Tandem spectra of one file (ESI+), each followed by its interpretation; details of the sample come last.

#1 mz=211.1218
50.0143  18.2; 51.0227  84.4 = C4H3+; 63.0210  14.2; 64.0301  8.2; 65.0381  83.5 = C5H5+; 66.0456  24.6; 75.0237  11.4; 76.0263  11.2; 77.0378  66.4 = C6H5+; 78.0390  33.2; 79.0513  8.4; 80.0450  3.9; 89.0345  30.1; 91.0525  100.0 = C7H7+; 92.0502  13.1 = C6H6N+; 101.0368  10.3 = C8H5+; 102.0361  6.7; 115.0525  23.0 = C9H7+; 116.0469  21.4; 117.0557  13.4; 118.0655  13.8 = C8H8N+; 119.0617  4.5; 126.0391  5.8; 127.0594  5.4; 128.0495  17.8 = C9H6N+; 129.0615  7.1; 138.0430  4.6; 139.0517  81.1; 140.0494  27.2 = C10H6N+; 142.0580  4.8; 166.0639  21.9 = C12H8N+; 167.0695  69.8; 168.0711  13.0; 169.0812  9.1; 181.0705  4.2; 182.0784  6.6
Assignment: Likely formula C14H14N2 ([M+H]+, ion C14H15N2+). RT 1.8 min.
Possible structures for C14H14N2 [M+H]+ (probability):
- N,N-diphenylaziridin-1-amine, c1ccc(N(c2ccccc2)N2CC2)cc1: 0.07
- 2-ethenyl-1,1-diphenylhydrazine, C=CNN(c1ccccc1)c1ccccc1: 0.05
- none of these: 0.88

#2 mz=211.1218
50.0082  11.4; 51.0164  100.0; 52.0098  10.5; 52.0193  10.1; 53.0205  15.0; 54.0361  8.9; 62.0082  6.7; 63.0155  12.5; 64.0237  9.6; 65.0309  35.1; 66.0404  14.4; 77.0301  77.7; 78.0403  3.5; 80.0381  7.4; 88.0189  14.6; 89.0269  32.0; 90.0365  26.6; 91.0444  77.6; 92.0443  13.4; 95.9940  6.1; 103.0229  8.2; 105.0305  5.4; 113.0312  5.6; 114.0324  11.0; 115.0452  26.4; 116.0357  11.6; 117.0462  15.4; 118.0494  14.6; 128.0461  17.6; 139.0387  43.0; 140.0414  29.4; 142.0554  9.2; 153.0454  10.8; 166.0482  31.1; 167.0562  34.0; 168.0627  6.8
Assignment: Ion formula C14H15N2+; adduct and structure open. This scan alone may not settle the call. Some main peaks are unassigned, so the spectrum may be mixed. RT 1.9 min.

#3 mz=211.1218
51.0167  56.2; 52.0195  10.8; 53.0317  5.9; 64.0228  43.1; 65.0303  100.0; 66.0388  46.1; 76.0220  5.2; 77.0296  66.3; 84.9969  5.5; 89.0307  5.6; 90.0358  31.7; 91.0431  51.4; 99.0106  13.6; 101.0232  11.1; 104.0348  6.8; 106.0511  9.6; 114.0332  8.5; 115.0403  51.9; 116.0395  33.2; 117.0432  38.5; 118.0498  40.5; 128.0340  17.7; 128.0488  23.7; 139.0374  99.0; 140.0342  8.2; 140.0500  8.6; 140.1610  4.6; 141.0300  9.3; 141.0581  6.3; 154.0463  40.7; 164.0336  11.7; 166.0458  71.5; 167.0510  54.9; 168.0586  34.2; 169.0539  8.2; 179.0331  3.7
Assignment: Best ion formula, uncertain: C14H15N2+. This scan alone may not settle the call. Some main peaks are unassigned, so the spectrum may be mixed. RT 1.9 min.

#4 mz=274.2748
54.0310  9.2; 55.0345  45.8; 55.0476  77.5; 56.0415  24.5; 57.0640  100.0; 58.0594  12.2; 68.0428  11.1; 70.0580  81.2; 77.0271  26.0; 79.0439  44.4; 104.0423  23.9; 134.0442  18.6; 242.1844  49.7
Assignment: Best ion formula, uncertain: C16H36NO2+. This scan alone may not settle the call. Some main peaks are unassigned, so the spectrum may be mixed. RT 1.9 min.

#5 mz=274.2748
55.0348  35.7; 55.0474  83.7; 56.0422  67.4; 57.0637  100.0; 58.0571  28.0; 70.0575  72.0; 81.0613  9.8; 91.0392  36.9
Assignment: Best ion formula, uncertain: C16H36NO2+. This scan alone may not settle the call. Some main peaks are unassigned, so the spectrum may be mixed. RT 1.9 min.

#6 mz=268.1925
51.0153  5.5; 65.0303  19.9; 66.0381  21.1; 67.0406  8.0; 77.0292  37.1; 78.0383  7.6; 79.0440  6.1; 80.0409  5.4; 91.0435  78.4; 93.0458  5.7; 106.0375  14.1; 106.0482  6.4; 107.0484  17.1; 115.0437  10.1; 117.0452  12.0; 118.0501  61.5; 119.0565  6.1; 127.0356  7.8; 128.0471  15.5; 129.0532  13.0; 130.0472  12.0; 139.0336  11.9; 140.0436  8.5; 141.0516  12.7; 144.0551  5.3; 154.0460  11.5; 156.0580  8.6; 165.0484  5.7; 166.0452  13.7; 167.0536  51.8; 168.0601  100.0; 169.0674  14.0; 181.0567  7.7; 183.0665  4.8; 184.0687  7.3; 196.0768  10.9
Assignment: No confident formula. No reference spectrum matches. RT 1.9 min.

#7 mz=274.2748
53.0382  18.7 = C4H5+; 55.0402  11.9; 55.0544  24.2 = C4H7+; 56.0466  35.6; 57.0694  44.9 = C4H9+; 58.0680  16.5; 70.0658  100.0 = C4H8N+; 71.0664  5.5; 72.0878  12.1
Assignment: Likely Lauryldiethanolamine, CCCCCCCCCCCCN(CCO)CCO or a close isomer (C16H35NO2, [M+H]+). Class: Organonitrogen compounds. RT 1.9 min.
Possible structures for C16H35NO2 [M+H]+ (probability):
- Lauryldiethanolamine, CCCCCCCCCCCCN(CCO)CCO: 0.82
- none of these: 0.18

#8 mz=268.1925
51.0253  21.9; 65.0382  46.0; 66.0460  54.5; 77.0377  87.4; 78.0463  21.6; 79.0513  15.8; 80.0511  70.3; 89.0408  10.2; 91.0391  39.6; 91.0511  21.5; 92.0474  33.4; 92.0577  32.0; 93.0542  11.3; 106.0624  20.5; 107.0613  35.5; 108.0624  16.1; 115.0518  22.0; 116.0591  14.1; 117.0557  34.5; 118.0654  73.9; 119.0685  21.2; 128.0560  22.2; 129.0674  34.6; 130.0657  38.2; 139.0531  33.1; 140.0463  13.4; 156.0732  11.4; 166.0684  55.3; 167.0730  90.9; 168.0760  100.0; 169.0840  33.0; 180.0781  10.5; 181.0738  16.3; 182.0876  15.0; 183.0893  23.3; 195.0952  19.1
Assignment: Low-mass fragments fit 93.0542 C3H9O3+. No confident formula. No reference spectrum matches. RT 1.9 min.

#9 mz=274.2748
55.0393  51.2; 55.0544  100.0 = C4H7+; 56.0495  22.3 = C3H6N+; 56.0581  43.1; 57.0561  15.7; 57.0685  58.6 = C4H9+; 58.0704  33.1; 60.0435  24.4 = C2H6NO+; 68.0476  20.7 = C4H6N+; 69.0530  5.1; 70.0643  93.8 = C4H8N+; 71.0698  31.2
Assignment: Likely Lauryldiethanolamine, CCCCCCCCCCCCN(CCO)CCO or a close isomer (C16H35NO2, [M+H]+). RT 1.9 min.
Possible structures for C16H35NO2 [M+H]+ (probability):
- Lauryldiethanolamine, CCCCCCCCCCCCN(CCO)CCO: 0.80
- none of these: 0.20

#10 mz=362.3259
55.0512  4.3; 56.0486  7.4 = C3H6N+; 57.0680  37.3; 58.0655  13.3 = C3H8N+; 58.0727  10.9; 60.0444  10.3 = C2H6NO+; 68.0507  4.0 = C4H6N+; 70.0637  100.0 = C4H8N+; 71.0602  3.0; 74.0593  5.7 = C3H8NO+; 88.0712  8.0; 100.0710  3.3; 102.0884  4.4; 243.9601  3.1
Assignment: Likely formula C20H43NO4 ([M+H]+, ion C20H44NO4+). Class: Organonitrogen compounds. RT 1.9 min.

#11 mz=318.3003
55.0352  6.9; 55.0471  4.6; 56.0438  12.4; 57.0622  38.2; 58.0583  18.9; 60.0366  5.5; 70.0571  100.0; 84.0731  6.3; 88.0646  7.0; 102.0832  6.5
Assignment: Best ion formula, uncertain: C18H40NO3+. This scan alone may not settle the call. Some main peaks are unassigned, so the spectrum may be mixed. RT 1.9 min.

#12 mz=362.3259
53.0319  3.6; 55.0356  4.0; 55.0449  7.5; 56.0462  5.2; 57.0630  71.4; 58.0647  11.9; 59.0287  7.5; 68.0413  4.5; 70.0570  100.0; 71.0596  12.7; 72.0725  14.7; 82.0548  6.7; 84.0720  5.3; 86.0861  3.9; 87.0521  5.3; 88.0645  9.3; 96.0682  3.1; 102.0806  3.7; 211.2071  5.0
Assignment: Ion formula C20H44NO4+; adduct and structure open. This scan alone may not settle the call. Some main peaks are unassigned, so the spectrum may be mixed. RT 2.0 min.

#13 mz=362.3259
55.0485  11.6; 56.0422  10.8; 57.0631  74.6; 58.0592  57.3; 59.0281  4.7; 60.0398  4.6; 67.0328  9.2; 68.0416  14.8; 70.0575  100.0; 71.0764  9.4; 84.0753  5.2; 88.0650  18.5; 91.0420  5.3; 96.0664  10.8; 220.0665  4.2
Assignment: Best ion formula, uncertain: C20H44NO4+. This scan alone may not settle the call. Some main peaks are unassigned, so the spectrum may be mixed. RT 2.0 min.

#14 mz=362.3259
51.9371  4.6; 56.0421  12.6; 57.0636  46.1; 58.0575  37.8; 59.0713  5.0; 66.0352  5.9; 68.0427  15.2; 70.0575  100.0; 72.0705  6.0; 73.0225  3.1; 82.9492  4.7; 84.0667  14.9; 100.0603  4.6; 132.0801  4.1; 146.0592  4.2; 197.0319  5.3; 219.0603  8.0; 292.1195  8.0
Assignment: Best ion formula, uncertain: C20H44NO4+. This scan alone may not settle the call. Some main peaks are unassigned, so the spectrum may be mixed. RT 2.0 min.

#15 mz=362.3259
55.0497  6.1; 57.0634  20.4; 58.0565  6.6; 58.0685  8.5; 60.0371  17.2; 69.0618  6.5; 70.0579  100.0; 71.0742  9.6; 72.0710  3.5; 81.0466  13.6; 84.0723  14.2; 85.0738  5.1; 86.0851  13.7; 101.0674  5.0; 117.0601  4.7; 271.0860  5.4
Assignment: Ion formula C20H44NO4+; adduct and structure open. This scan alone may not settle the call. Some main peaks are unassigned, so the spectrum may be mixed. RT 2.0 min.

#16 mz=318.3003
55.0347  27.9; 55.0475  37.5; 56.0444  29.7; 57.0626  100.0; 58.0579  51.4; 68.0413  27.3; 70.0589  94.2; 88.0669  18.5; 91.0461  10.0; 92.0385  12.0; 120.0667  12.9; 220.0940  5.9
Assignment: Best ion formula, uncertain: C18H40NO3+. This scan alone may not settle the call. Some main peaks are unassigned, so the spectrum may be mixed. RT 2.0 min.

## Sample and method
Sample origin: Antarctic bacteria
Instrument: Agilent QTOF
Study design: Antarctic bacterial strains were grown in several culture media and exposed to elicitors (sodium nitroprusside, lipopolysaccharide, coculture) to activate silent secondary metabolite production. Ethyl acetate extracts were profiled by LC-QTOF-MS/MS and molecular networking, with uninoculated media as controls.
Run details: medium: ISP4; treatment: sodium nitroprusside (SNP)
Title: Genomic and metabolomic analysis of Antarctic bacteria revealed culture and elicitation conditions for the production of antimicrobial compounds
Tags: Metabolome, Antarctic, Bacteria
MassIVE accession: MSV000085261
